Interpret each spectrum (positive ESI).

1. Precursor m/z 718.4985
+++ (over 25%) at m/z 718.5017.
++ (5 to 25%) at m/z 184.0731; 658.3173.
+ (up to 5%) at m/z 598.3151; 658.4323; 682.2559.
Best ion formula, uncertain: C38H73NO9P+. Class: Glycerophospholipids. Confidence 0.81. Eluted at 217 s.
Peaks:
- m/z 184.0731 C5H15NO4P+
- m/z 718.5017 C38H73NO9P+ (precursor)

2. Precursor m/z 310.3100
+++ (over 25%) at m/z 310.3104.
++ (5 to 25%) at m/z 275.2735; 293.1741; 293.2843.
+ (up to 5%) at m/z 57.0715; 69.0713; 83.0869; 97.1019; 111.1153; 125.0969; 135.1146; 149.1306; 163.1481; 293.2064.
Best ion formula, uncertain: C20H40NO+. A better scan would help confirm this. Eluted at 219 s.

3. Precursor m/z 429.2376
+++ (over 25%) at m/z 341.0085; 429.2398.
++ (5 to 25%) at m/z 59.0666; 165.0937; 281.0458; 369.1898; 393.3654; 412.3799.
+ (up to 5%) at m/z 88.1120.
Best ion formula, uncertain: C24H38KO4+. This ion alone may not settle the call. Eluted at 220 s.

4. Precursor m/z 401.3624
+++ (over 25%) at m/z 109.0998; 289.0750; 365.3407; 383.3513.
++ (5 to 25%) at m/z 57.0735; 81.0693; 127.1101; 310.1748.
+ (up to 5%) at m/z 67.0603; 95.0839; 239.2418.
Precursor loses H2O to 383.3513, 2 H2O to 365.3407. Low-mass fragments fit 81.0693 C6H9+. Formula: undetermined. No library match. Eluted at 222 s.

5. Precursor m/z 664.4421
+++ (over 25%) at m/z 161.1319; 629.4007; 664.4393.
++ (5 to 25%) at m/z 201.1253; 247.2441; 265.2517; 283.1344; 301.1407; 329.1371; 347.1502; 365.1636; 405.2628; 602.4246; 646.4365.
Best ion formula, uncertain: C37H62NO9+. Confidence 0.64. Eluted at 222 s.
Peaks:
- m/z 161.1319 C12H17+
- m/z 265.2517 C18H33O+
- m/z 283.1344 C18H19O3+
- m/z 329.1371 C19H21O5+
- m/z 347.1502 C19H23O6+
- m/z 365.1636 C22H23NO4+•
- m/z 405.2628 C24H37O5+
- m/z 629.4007 C37H57O8+ (loss of H2O + NH3)
- m/z 664.4393 C37H62NO9+ (precursor)

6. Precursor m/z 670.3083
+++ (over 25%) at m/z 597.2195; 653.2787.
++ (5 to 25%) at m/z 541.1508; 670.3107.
Tentative formulas, best first: C36H45N3NaO8+ 0.44. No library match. Eluted at 226 s.

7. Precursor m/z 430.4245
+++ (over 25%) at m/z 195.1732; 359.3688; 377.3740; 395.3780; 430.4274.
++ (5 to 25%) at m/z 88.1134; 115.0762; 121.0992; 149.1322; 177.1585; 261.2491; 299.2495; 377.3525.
Composition C26H56NO3+; not identified further. A better scan would help confirm this. Eluted at 227 s.

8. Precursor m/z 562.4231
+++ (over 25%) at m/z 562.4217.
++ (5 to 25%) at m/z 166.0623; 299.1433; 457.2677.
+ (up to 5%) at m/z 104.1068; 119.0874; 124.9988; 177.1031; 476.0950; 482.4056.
Best ion formula, uncertain: C30H61NO6P+. Eluted at 228 s.

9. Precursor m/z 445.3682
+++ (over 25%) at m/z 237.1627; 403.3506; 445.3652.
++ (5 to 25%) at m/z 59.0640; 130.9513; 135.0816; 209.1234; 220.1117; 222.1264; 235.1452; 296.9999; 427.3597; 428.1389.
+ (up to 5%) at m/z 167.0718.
Best ion formula, uncertain: C29H49O3+. A better scan would help confirm this. Confidence 0.73. Eluted at 230 s.
Peaks:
- m/z 222.1264 C13H18O3+•
- m/z 237.1627 C18H21+
- m/z 427.3597 C29H47O2+ (loss of H2O)
- m/z 445.3652 C29H49O3+ (precursor)

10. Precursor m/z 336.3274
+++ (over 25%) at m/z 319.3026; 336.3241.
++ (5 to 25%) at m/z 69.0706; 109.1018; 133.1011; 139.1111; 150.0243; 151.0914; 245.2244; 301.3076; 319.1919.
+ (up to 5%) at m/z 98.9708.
Best ion formula, uncertain: C22H42NO+. A better scan would help confirm this. Eluted at 232 s.

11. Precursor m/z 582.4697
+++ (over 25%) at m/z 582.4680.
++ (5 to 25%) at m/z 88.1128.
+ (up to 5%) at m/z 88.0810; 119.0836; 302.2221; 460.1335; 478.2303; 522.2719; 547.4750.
Best ion formula, uncertain: C34H64NO6+. A better scan would help confirm this. Confidence 0.76. Eluted at 233 s.
Peaks:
- m/z 88.1128 C5H14N+
- m/z 582.4680 C34H64NO6+ (precursor)

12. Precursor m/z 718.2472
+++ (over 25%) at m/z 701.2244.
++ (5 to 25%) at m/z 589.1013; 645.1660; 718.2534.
Precursor loses NH3 to 701.2244. Tentative formulas, best first: C26H44N3O20+ 0.36. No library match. Eluted at 233 s.

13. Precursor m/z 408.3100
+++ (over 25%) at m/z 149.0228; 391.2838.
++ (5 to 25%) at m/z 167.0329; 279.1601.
Likely formula C24H38O4 ([M+NH4]+, ion C24H42NO4+). Class: Benzene and substituted derivatives. Confidence 0.87. Eluted at 237 s.
Structure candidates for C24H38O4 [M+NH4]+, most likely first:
- Bis(2-ethylhexyl) terephthalate, CCCCC(CC)COC(=O)c1ccc(C(=O)OCC(CC)CCCC)cc1 (30%)
- bis(2-ethylhexyl) benzene-1,3-dicarboxylate, CCCCC(CC)COC(=O)c1cccc(C(=O)OCC(CC)CCCC)c1 (9%)
- dioctyl benzene-1,4-dicarboxylate, CCCCCCCCOC(=O)c1ccc(C(=O)OCCCCCCCC)cc1 (6%)
- bis(6-methylheptyl) benzene-1,3-dicarboxylate, CC(C)CCCCCOC(=O)c1cccc(C(=O)OCCCCCC(C)C)c1 (4%)
- dioctyl benzene-1,3-dicarboxylate, CCCCCCCCOC(=O)c1cccc(C(=O)OCCCCCCCC)c1 (4%)
- other (47%)
Peaks:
- m/z 149.0228 C8H5O3+
- m/z 167.0329 C8H7O4+
- m/z 279.1601 C16H23O4+
- m/z 391.2838 C24H39O4+ (loss of NH3)

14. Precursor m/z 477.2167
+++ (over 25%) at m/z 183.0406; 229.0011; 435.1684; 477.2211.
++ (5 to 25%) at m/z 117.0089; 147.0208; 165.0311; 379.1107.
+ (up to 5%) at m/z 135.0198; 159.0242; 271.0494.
Best ion formula, uncertain: C22H39O7P2+. Class: Benzene and substituted derivatives. Confidence 0.74. Eluted at 238 s.
Peaks:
- m/z 147.0208 C5H8O3P+
- m/z 165.0311 C5H10O4P+
- m/z 229.0011 C5H11O6P2+
- m/z 435.1684 C19H33O7P2+ (loss of C3H6)
- m/z 477.2211 C22H39O7P2+ (precursor)

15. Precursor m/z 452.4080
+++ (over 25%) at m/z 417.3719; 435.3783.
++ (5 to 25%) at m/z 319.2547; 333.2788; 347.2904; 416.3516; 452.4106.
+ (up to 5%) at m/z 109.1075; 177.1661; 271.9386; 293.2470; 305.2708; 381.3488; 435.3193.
Best ion formula, uncertain: C28H54NO3+. This ion alone may not settle the call. Confidence 0.61. Eluted at 240 s.
Peaks:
- m/z 293.2470 C19H33O2+
- m/z 417.3719 C28H49O2+ (loss of H2O + NH3)
- m/z 452.4106 C28H54NO3+ (precursor)

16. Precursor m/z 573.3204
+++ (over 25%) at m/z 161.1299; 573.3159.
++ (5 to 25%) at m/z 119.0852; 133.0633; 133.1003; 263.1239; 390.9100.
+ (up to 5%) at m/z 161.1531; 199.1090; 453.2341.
Low-mass fragments fit 161.1531 C9H21O2+, 119.0852 C9H11+. Tentative formulas, best first: C27H50NaO11+ 0.20. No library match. Eluted at 241 s.

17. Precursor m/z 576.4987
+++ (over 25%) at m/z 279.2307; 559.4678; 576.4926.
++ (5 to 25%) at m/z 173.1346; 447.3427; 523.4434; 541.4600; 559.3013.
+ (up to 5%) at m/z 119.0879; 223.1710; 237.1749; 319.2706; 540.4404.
Tentative formulas, best first: C36H66NO4+ 0.47. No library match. Eluted at 241 s.

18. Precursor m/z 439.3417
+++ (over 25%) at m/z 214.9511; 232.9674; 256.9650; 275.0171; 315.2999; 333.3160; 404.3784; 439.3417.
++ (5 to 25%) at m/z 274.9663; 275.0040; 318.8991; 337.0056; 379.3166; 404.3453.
Formula: undetermined. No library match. Eluted at 243 s.

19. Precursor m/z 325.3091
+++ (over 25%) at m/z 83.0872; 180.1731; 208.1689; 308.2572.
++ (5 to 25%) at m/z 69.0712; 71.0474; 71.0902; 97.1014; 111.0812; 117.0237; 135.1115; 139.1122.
Composition C21H41O2+; not identified further. This ion alone may not settle the call. Eluted at 245 s.

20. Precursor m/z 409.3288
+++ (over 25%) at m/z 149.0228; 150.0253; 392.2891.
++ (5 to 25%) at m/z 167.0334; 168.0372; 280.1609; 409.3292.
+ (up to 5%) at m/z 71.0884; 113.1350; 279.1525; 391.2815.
Best ion formula, uncertain: C23H46NaO4+. This ion alone may not settle the call. Eluted at 246 s.

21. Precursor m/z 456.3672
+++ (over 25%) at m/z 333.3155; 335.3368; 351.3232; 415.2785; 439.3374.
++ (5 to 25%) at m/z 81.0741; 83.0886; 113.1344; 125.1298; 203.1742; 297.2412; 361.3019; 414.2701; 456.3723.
Composition C26H50NO5+; not identified further. A better scan would help confirm this. Eluted at 246 s.

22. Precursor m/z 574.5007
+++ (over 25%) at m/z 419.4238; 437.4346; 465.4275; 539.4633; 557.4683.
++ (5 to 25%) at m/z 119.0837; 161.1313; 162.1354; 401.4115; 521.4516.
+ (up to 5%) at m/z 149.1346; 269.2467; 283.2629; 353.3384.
Likely formula C33H64O6 ([M+NH4]+, ion C33H68NO6+). Class: Fatty Acyls. Confidence 0.84. Eluted at 252 s.
Peaks:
- m/z 161.1313 C12H17+
- m/z 437.4346 C29H57O2+
- m/z 465.4275 C30H57O3+
- m/z 539.4633 C33H63O5+ (loss of H2O + NH3)

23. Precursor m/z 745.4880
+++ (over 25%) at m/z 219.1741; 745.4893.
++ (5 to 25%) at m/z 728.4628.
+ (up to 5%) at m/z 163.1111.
Tentatively CC(C)(C)c1cc(Cn2c(=O)n(Cc3cc(C(C)(C)C)c(O)c(C(C)(C)C)c3)c(=O)n(Cc3cc(C(C)(C)C)c(O)c(C(C)(C)C)c3)c2=O)ccc1O (C44H61N3O6, [M+NH4]+). Class: Benzene and substituted derivatives. Confidence 0.67. Eluted at 256 s.
Structure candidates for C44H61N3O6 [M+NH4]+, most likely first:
- CC(C)(C)c1cc(Cn2c(=O)n(Cc3cc(C(C)(C)C)c(O)c(C(C)(C)C)c3)c(=O)n(Cc3cc(C(C)(C)C)c(O)c(C(C)(C)C)c3)c2=O)ccc1O (67%)
- other (33%)
Peaks:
- m/z 163.1111 C11H15O+
- m/z 219.1741 C15H23O+
- m/z 728.4628 C44H62N3O6+ (loss of NH3)
- m/z 745.4893 C44H65N4O6+ (precursor)

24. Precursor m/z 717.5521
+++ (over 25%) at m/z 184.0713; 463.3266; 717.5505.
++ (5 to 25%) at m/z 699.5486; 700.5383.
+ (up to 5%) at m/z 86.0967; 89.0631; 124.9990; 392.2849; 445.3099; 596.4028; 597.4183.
Best ion formula, uncertain: C39H78N2O7P+. A better scan would help confirm this. Eluted at 259 s.

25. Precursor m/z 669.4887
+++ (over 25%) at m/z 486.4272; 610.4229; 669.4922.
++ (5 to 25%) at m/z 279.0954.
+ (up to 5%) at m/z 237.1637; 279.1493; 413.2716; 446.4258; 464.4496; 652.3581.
A weak lead: SM 30:1;O2, C35H71N2O6P, [M+Na]+. Confidence 0.52. Eluted at 261 s.
Peaks:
- m/z 610.4229 C32H62NNaO6P+ (loss of C3H9N)
- m/z 669.4922 C35H71N2NaO6P+ (precursor)

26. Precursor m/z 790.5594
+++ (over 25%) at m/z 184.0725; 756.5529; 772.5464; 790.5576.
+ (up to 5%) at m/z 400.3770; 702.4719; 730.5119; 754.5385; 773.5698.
Best ion formula, uncertain: C42H81NO10P+. Confidence 0.69. Eluted at 262 s.
Peaks:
- m/z 184.0725 C5H15NO4P+
- m/z 400.3770 C24H50NO3+
- m/z 702.4719 C37H69NO9P+ (loss of C5H12O)
- m/z 754.5385 C42H77NO8P+ (loss of 2 H2O)
- m/z 772.5464 C42H79NO9P+ (loss of H2O)
- m/z 790.5576 C42H81NO10P+ (precursor)

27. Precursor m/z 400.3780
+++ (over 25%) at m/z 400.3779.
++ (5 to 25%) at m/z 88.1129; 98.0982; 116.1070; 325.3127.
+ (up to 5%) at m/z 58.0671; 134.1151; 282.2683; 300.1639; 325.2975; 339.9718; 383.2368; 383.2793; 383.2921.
Likely formula C24H49NO3 ([M+H]+, ion C24H50NO3+). Eluted at 263 s.

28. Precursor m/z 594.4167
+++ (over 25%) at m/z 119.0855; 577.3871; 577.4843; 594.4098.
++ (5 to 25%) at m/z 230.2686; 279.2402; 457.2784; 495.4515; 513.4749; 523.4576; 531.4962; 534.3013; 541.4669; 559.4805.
Low-mass fragments fit 119.0855 C9H11+. Formula: undetermined. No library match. Eluted at 264 s.

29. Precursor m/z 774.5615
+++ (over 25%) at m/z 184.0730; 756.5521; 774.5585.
Likely the lipid PC 34:2;O (C42H80NO9P, [M+H]+). Confidence 0.75. Eluted at 264 s.
Peaks:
- m/z 184.0730 C5H15NO4P+
- m/z 756.5521 C42H79NO8P+ (loss of H2O)
- m/z 774.5585 C42H81NO9P+ (precursor)

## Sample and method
Source: Homo sapiens
This injection: clinical group: metabolic syndrome; time: visit 3; material: plasma
Project: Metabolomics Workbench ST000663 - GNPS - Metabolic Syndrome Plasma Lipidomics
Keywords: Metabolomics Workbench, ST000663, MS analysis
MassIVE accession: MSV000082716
